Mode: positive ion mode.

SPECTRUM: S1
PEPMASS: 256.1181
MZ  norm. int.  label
81.0340  224  C5H5O+ (C7H13NO4 lost)
83.0596  37
84.0447  418  C4H6NO+ (C8H12O4 lost)
84.0805  122  C5H10N+ (C7H8O5 lost)
85.0289  836  C4H5O2+ (C8H13NO3 lost)
94.0656  44  C6H8N+ (C6H10O5 lost)
95.0129  183  C5H3O2+ (C7H15NO3 lost)
108.0743  37
109.0266  222
113.0221  74
120.0796  70
121.0289  441  C7H5O2+ (C5H13NO3 lost)
126.0547  132  C6H8NO2+ (C6H10O3 lost)
129.0669  63
130.0500  999  C5H8NO3+ (C7H10O2 lost)
131.0534  62
133.0903  47
134.0955  59
136.1124  48  C9H14N+ (C3H4O5 lost)
140.0471  51
144.1014  196  C7H14NO2+ (C5H4O3 lost)
146.0968  40  C10H12N+ (C2H6O5 lost)
147.0770  41
148.0732  38
148.1128  511  C10H14N+ (C2H4O5 lost)
149.1173  72
152.0294  37
152.0698  38
164.1085  41
168.1169  39
175.1230  93
188.0297  70
191.1157  47
197.0425  61
197.0656  144
256.1191  93  precursor
Call: [M+H]+ of C12H17NO5; best candidate, uncertain: 2-furoylcarnitine, C[N+](C)(C)CC(CC(=O)[O-])OC(=O)c1ccco1. Confidence 0.54. It comes off at 0.6 min.
Candidates for C12H17NO5 [M+H]+, with the chance of each: 2-furoylcarnitine, C[N+](C)(C)CC(CC(=O)[O-])OC(=O)c1ccco1: 54%; not listed: 46%

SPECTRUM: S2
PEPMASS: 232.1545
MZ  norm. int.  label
84.0808  39
85.0288  304  C4H5O2+ (C7H17NO2 lost)
95.0129  999  C5H3O2+ (C6H19NO2 lost)
96.0158  74
124.0394  187  C6H6NO2+ (C5H16O2 lost)
126.0904  92
144.1009  35
152.0335  38
170.0456  48
170.0800  21
Call: Ion formula C11H22NO4+; adduct and structure open. A better scan would help confirm this. Confidence 0.98. It comes off at 0.6 min.

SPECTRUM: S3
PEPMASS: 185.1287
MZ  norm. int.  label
70.0649  32
91.0528  34
92.0495  29
96.0177  28
96.0423  29
98.0602  570  C5H8NO+ (C4H9NO lost)
99.0659  34
109.0250  22
110.0599  42  C6H8NO+ (C3H9NO lost)
115.0525  36
117.0579  28
118.0647  114  C8H8N+ (CH9NO2 lost)
120.0445  28
122.0245  27
123.0973  21
124.0773  39
125.1072  39
126.0300  32
126.0914  999  C7H12NO+ (*CCCN1CCCC1=O)
127.0314  23
127.0935  56
137.0819  26
138.0534  68
142.0663  42
143.0727  113
144.0809  41
146.0587  59
148.0398  807
149.0422  74
152.0087  39
155.0565  100
166.0508  110
166.0855  117
167.0536  30
170.0835  39
183.0527  35
Call: Likely N-[3-(2-oxopyrrolidin-1-yl)propyl]acetamide, CC(=O)NCCCN1CCCC1=O (C9H16N2O2, [M+H]+). Confidence 0.73. It comes off at 0.4 min.
Candidates for C9H16N2O2 [M+H]+, with the chance of each: N-[3-(2-oxopyrrolidin-1-yl)propyl]acetamide, CC(=O)NCCCN1CCCC1=O: 73%; not listed: 27%

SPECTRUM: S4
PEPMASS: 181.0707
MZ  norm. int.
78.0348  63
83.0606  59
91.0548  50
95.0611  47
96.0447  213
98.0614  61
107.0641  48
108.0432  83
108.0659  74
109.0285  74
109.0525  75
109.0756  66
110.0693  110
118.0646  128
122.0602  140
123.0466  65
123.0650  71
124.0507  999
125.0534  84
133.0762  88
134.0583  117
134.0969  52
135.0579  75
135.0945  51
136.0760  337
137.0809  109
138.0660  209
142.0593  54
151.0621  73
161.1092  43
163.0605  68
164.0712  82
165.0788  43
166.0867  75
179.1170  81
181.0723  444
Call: Tentative composition C6H13O6+. Much of the strong signal is not assigned to this ion. It comes off at 0.5 min.

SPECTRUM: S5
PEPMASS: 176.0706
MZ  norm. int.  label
81.0340  999  C5H5O+ (C5H5NO lost)
82.0371  80
92.0481  37
93.0584  60
95.0481  33
100.0753  80
107.0721  181  C7H9N+•
108.0827  39
114.0918  111
130.0663  81
131.0731  101  C9H9N+•
132.0788  82
133.0503  68
133.0837  48
134.0604  34
135.0690  57
144.0811  212
145.0848  93
146.0597  43  C9H8NO+ (CH2O lost)
146.0978  63
148.0752  38
158.0604  45  C10H8NO+ (H2O lost)
160.0611  31
173.0865  38
174.0916  437
176.0726  86  precursor
Call: Tentative composition C10H10NO2+. Confidence 0.54. It comes off at 0.6 min.

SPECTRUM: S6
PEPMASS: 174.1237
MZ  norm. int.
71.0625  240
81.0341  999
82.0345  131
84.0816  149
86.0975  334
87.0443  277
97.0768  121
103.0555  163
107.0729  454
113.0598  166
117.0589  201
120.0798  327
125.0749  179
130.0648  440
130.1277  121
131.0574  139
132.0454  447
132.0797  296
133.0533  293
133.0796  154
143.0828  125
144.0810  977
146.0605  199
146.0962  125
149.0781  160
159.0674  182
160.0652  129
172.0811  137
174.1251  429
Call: Tentative composition C7H16N3O2+. The call may need more than this one scan. It comes off at 0.4 min.

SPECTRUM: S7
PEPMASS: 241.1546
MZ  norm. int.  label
70.0665  14
84.0802  50  C5H10N+ (C7H11NO3 lost)
91.0538  11  C7H7+ (C5H14N2O3 lost)
98.0962  25  C6H12N+ (C6H9NO3 lost)
100.1119  6  C6H14N+ (C6H7NO3 lost)
108.0433  8
108.0838  10
110.0336  10
110.0591  8
114.0642  21
116.0712  9  C5H10NO2+ (C7H11NO lost)
119.0483  8  C8H7O+ (C4H14N2O2 lost)
125.0240  6  C6H5O3+ (C6H16N2 lost)
126.0310  12
126.0963  9
128.0463  10
128.1064  53  C7H14NO+ (C5H7NO2 lost)
129.1101  10
133.0788  9
134.0597  11
144.1040  34
148.0713  12
151.0841  8
152.1066  7  C9H14NO+ (C3H7NO2 lost)
153.0625  7
155.0556  30
158.0807  7  C7H12NO3+ (C5H9N lost)
165.0419  9
168.1011  17  C9H14NO2+ (C3H7NO lost)
181.0708  14
182.0659  16
183.0518  44
196.0961  149  C10H14NO3+ (C2H7N lost)
197.0997  8
213.1612  14
241.1553  999  precursor
Call: Tentative composition C12H21N2O3+. Confidence 0.61. It comes off at 0.4 min.
Candidates, with the chance of each: N,N-dimethyl-prolyl-proline, C[N+]1(C)CCCC1C(=O)N1CCCC1C(=O)O as [M]+: 21%; CN1CCCC(C(=O)N2CCCC2C(=O)O)C1 as [M+H]+: 3%; not listed: 76%

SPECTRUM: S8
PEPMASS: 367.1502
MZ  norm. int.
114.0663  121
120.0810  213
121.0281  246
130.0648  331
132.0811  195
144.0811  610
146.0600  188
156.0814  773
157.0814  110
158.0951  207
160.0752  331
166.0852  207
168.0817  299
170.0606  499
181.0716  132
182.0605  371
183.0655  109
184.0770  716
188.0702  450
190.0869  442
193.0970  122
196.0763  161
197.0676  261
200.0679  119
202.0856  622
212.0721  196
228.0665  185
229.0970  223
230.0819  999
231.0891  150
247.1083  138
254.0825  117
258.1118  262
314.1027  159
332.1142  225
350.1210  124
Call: The ion at 184.0770 would be the monomer if this is a proton-bound dimer. Fragments with one fitting formula: 156.0814 C11H10N+, 144.0811 C10H10N+, 132.0811 C9H10N+, 130.0648 C9H8N+, 120.0810 C8H10N+, 114.0663 C4H8N3O+. It comes off at 0.5 min.

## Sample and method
Organism: Homo sapiens
Mass spectrometer: maXis
Treatment: storage in fridge for 24 hours
Material: urine
Title: Urine Storage Study 5.16.22
Keywords: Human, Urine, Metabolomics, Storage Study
